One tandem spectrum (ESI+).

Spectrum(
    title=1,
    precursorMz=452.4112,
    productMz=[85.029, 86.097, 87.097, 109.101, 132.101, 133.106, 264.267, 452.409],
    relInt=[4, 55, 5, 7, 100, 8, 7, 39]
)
Probably FA 22:1 amide of leucine, C28H53NO3, as [M+H]+. RT = 518 s.
Peak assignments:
- m/z 452.409 C28H54NO3+ (precursor)
- m/z 132.101 C6H14NO2+
- m/z 109.101 C8H13+
- m/z 86.097 C5H12N+
- m/z 85.029 C4H5O2+

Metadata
Source: Homo sapiens
Acquired on: maXis impact HD
Study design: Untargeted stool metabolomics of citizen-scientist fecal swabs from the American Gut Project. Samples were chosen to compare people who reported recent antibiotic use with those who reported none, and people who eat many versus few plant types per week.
Extract: 90% ethanol-water
Method: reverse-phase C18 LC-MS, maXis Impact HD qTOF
Material: stool (fecal swab)
Study: American Gut Phase 1 - Metabolomics
MassIVE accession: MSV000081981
